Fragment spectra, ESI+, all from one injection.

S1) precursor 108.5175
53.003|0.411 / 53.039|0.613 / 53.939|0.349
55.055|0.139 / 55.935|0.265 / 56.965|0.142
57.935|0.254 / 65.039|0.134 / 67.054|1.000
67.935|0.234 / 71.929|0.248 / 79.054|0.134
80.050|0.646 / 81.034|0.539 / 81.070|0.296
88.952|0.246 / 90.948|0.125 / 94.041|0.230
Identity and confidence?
No confident match or formula. Eluted at 20 s.

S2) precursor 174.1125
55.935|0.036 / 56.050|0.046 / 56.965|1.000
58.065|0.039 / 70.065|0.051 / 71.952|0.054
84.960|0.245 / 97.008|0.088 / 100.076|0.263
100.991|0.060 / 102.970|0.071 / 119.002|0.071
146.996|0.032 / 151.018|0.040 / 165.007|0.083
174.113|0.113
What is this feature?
The ion is C8H16NO3+. A better scan would help confirm this. Some main peaks are unassigned, so the spectrum may be mixed. Eluted at 96 s.

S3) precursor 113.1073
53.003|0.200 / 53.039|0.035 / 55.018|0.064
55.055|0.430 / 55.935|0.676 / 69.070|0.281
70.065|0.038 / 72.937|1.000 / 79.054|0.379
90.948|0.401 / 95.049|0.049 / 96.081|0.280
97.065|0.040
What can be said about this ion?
The ion is C6H13N2+. Some main peaks are unassigned, so the spectrum may be mixed. Eluted at 223 s.

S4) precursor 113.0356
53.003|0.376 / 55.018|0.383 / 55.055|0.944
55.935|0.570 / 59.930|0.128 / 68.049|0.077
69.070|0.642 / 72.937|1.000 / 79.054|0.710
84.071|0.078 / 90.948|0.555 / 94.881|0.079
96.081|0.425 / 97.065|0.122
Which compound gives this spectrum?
Small ions: 55.018 C3H3O+. Eluted at 516 s.

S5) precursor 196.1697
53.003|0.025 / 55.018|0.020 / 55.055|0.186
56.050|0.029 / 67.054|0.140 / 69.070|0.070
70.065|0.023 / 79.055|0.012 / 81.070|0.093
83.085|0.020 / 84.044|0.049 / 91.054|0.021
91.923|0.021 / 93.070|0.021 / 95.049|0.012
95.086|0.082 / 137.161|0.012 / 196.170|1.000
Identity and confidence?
Ion C12H22NO+, likely [M+H]+ of C12H21NO; structure open. Eluted at 771 s.
Possible structures for C12H21NO [M+H]+ (probability): 5-[(E)-oct-1-enyl]pyrrolidin-2-one, CCCCCCC=CC1CCC(=O)N1 (0.16); none of these (0.84)
Peaks: 53.003 C3HO+; 55.018 C3H3O+; 55.055 C4H7+; 56.050 C3H6N+; 67.054 C5H7+; 69.070 C5H9+; 70.065 C4H8N+; 79.055 C6H7+; 81.070 C6H9+; 83.085 C6H11+; 84.044 C4H6NO+; 91.054 C7H7+; 93.070 C7H9+; 95.049 C6H7O+; 95.086 C7H11+; 196.170 C12H22NO+ precursor

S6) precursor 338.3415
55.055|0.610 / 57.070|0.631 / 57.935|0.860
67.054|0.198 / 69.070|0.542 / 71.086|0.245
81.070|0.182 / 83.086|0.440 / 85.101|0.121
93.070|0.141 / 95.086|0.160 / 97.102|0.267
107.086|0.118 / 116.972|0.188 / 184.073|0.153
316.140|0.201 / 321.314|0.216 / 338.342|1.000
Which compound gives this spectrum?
The ion is C22H44NO+. Eluted at 818 s.
Peaks: 55.055 C4H7+; 57.070 C4H9+; 67.054 C5H7+; 69.070 C5H9+; 71.086 C5H11+; 81.070 C6H9+; 83.086 C6H11+; 85.101 C6H13+; 93.070 C7H9+; 95.086 C7H11+; 97.102 C7H13+; 107.086 C8H11+; 321.314 C22H41O+ (loss of NH3); 338.342 C22H44NO+ precursor

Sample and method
Species: Homo sapiens
MS platform: Q Exactive
Clinical group: first episode psychosis
Material: plasma
Project: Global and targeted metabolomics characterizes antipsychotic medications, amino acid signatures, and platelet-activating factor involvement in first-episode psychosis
